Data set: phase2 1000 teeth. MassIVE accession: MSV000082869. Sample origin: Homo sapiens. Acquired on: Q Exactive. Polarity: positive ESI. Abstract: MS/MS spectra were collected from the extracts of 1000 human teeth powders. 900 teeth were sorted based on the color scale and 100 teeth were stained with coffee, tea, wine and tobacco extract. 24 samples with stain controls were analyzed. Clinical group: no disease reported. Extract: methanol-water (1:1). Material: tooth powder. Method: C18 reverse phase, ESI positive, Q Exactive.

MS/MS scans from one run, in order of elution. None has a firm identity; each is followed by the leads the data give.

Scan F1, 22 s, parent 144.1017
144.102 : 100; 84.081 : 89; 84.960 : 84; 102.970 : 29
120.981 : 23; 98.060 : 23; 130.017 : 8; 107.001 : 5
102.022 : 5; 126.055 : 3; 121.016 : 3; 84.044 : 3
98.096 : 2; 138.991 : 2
Tentative composition C7H14NO2+.

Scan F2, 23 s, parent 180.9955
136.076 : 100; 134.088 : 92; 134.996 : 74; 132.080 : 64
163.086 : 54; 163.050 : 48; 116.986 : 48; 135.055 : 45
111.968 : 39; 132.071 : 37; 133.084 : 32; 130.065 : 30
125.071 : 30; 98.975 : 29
No formula scored well. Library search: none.

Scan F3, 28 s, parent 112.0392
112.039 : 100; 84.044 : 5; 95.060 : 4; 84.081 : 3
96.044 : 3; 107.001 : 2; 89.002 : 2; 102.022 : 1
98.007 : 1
C5H6NO2+; most likely C5H5NO2 as [M+H]+. No structure assigned.

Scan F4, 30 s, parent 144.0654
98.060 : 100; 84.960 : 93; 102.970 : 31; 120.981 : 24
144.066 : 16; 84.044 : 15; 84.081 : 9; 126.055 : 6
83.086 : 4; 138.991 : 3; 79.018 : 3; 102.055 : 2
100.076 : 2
The ion is C6H10NO3+. Some main peaks are unassigned, so the spectrum may be mixed.

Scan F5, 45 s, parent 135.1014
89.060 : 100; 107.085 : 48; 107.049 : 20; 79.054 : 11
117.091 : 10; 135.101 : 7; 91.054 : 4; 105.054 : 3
[M+H]+ of C6H14O3; best candidate, uncertain: 2-(2-Ethoxyethoxy)ethanol, CCOCCOCCO. Likely class: Organooxygen compounds.
Structure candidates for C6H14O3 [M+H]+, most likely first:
- 0.69 2-(2-Ethoxyethoxy)ethanol, CCOCCOCCO
- 0.31 not listed
Annotated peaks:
- 135.101 = C6H15O3+ precursor
- 117.091 = C6H13O2+
- 89.060 = C4H9O2+

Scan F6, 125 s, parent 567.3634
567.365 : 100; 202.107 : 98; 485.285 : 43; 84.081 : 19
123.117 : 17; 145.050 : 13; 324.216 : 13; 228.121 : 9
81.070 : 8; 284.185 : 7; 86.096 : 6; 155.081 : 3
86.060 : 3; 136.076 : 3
C30H51N2O8+; most likely C30H50N2O8 as [M+H]+. No structure assigned.
Annotated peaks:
- 567.365 = C30H51N2O8+ precursor
- 485.285 = C24H41N2O8+
- 324.216 = C18H30NO4+
- 284.185 = C15H26NO4+
- 202.107 = C9H16NO4+
- 145.050 = C6H9O4+
- 123.117 = C9H15+
- 86.096 = C5H12N+
- 84.081 = C5H10N+
- 81.070 = C6H9+

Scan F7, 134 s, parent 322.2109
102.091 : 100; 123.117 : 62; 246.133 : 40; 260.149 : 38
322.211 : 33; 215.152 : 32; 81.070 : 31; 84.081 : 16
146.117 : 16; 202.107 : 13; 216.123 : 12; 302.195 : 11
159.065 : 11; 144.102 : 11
Low-mass fragments fit 146.117 C7H16NO2+, 144.102 C7H14NO2+, 123.117 C9H15+, 102.091 C5H12NO+, 84.081 C5H10N+, 81.070 C6H9+. No formula scored well. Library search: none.

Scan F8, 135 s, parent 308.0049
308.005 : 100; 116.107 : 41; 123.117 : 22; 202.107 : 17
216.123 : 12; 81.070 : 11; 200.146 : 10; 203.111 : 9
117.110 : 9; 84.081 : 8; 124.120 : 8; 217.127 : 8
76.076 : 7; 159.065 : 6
Low-mass fragments fit 84.081 C5H10N+, 81.070 C6H9+, 76.076 C3H10NO+. No formula scored well. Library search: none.

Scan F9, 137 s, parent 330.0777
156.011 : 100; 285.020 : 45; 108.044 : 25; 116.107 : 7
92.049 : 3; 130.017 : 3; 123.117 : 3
Neutral losses: C2H7N to 285.020. Low-mass fragments fit 116.107 C6H14NO+, 108.044 C6H6NO+. Ranked ion formulas (unconfirmed): C9H20N3O6S2+ (100% of fragment height). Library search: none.

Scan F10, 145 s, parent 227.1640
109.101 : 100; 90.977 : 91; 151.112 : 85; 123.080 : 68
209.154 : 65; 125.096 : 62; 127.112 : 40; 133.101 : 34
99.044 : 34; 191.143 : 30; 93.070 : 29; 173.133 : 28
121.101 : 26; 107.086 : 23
C13H23O3+; most likely C13H22O3 as [M+H]+. No structure assigned.
Structure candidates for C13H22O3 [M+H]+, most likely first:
- 0.19 6,6-dimethyl-2,5,10-undecanetrione, CC(=O)CCCC(C)(C)C(=O)CCC(C)=O
- 0.81 not listed
Annotated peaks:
- 209.154 = C13H21O2+
- 191.143 = C13H19O+
- 173.133 = C13H17+
- 151.112 = C10H15O+
- 133.101 = C10H13+
- 127.112 = C8H15O+
- 125.096 = C8H13O+
- 123.080 = C8H11O+
- 121.101 = C9H13+
- 109.101 = C8H13+
- 107.086 = C8H11+
- 99.044 = C5H7O2+
- 93.070 = C7H9+

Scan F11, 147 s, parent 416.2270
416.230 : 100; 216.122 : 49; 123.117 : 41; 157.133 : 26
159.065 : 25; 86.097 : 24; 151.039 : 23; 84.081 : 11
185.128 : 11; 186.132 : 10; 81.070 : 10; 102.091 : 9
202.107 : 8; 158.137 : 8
C20H34NO8+; most likely C20H33NO8 as [M+H]+. No structure assigned.
Structure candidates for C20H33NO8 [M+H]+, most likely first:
- 0.18 COC(=O)CCC(=O)OCCN1C(C)(C)CC(OC(=O)CCC(=O)O)CC1(C)C (in silico)
- 0.82 not listed
Annotated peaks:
- 416.230 = C20H34NO8+ precursor
- 216.122 = C10H18NO4+
- 202.107 = C9H16NO4+
- 159.065 = C7H11O4+
- 151.039 = C8H7O3+
- 123.117 = C9H15+
- 102.091 = C5H12NO+
- 86.097 = C5H12N+
- 84.081 = C5H10N+
- 81.070 = C6H9+

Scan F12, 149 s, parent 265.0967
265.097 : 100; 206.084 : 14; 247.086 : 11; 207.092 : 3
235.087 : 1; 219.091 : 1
Likely Perlolyrine, OCc1ccc(-c2nccc3c2[nH]c2ccccc23)o1 (C16H12N2O2, [M+H]+).
Structure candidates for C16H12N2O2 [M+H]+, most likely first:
- 0.73 Perlolyrine, OCc1ccc(-c2nccc3c2[nH]c2ccccc23)o1
- 0.27 not listed
Annotated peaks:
- 265.097 = C16H13N2O2+ precursor
- 247.086 = C16H11N2O+
- 235.087 = C15H11N2O+
- 219.091 = C15H11N2+
- 207.092 = C14H11N2+
- 206.084 = C14H10N2+•

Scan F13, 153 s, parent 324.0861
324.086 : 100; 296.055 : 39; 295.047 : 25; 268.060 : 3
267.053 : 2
Neutral losses: C2H4 to 296.055. Ranked ion formulas (unconfirmed): C18H14NO5+ (95% of fragment height); C10H18N3O7S+ (100% of fragment height). Assuming C18H14NO5+: assigned ions: 296.055 C16H10NO5+, 268.060 C15H10NO4+. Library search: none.

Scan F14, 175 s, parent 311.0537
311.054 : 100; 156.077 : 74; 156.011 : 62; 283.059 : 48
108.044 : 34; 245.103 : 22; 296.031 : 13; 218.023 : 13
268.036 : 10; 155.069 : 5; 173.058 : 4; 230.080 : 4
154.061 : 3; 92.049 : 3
Neutral losses: CO to 283.059. Low-mass fragments fit 156.077 C6H10N3O2+, 108.044 C6H6NO+. No formula scored well. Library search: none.

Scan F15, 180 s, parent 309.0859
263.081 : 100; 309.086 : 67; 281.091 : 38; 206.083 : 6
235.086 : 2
Likely Flazin, O=C(O)c1cc2c([nH]c3ccccc32)c(-c2ccc(CO)o2)n1 (C17H12N2O4, [M+H]+).
Structure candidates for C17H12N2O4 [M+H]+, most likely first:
- 0.76 Flazin, O=C(O)c1cc2c([nH]c3ccccc32)c(-c2ccc(CO)o2)n1
- 0.24 not listed
Annotated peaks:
- 309.086 = C17H13N2O4+ precursor
- 281.091 = C16H13N2O3+
- 263.081 = C16H11N2O2+

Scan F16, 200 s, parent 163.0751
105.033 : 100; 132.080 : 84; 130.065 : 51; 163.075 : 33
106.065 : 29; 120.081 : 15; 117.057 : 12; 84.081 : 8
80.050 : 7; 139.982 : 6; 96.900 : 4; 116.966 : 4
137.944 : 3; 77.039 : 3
Low-mass fragments fit 106.065 C7H8N+, 84.081 C5H10N+. No formula scored well. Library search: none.

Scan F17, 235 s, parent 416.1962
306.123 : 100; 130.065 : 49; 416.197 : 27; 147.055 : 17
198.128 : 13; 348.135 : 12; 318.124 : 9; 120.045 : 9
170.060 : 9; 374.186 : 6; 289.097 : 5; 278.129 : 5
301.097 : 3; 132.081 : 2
Likely Aszonalenin A, C=CC(C)(C)C12CC3C(O)=Nc4ccccc4C(=O)N3C1N(C(C)=O)c1ccccc12 (C25H25N3O3, [M+H]+). Likely class: Indoles and derivatives.
Structure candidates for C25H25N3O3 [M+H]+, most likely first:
- 0.71 Aszonalenin A, C=CC(C)(C)C12CC3C(O)=Nc4ccccc4C(=O)N3C1N(C(C)=O)c1ccccc12
- 0.29 not listed
Annotated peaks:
- 416.197 = C25H26N3O3+ precursor
- 374.186 = C23H24N3O2+
- 348.135 = C20H18N3O3+
- 318.124 = C19H16N3O2+
- 306.123 = C18H16N3O2+
- 289.097 = C18H13N2O2+
- 278.129 = C17H16N3O+
- 198.128 = C14H16N+
- 170.060 = C11H8NO+
- 147.055 = C8H7N2O+
- 130.065 = C9H8N+
- 120.045 = C7H6NO+

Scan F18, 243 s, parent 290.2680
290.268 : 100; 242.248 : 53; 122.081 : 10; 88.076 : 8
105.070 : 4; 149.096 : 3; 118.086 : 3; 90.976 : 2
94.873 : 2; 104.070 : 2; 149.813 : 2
C16H36NO3+; most likely C16H35NO3 as [M+H]+. No structure assigned. Likely class: Organonitrogen compounds.
Structure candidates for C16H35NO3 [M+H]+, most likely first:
- 0.46 N,N-bis(2-hydroxyethyl)dodecan-1-amine oxide, CCCCCCCCCCCC[N+]([O-])(CCO)CCO
- 0.54 not listed
Annotated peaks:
- 290.268 = C16H36NO3+ precursor
- 242.248 = C15H32NO+
- 122.081 = C4H12NO3+
- 118.086 = C5H12NO2+
- 105.070 = C8H9+
- 88.076 = C4H10NO+

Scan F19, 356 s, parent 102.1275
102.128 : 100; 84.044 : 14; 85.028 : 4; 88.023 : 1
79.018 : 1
The ion is C6H16N+.

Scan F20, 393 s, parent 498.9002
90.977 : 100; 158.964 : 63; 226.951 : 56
Reads as salt cluster ion (C7H3O10F6Na6+).

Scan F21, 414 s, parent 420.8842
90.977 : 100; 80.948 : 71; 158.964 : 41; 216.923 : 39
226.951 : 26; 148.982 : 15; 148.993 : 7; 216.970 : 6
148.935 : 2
Likely inorganic or metal-containing ion.

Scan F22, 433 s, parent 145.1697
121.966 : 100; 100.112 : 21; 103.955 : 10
Tentative composition C8H21N2+. Some main peaks are unassigned, so the spectrum may be mixed.
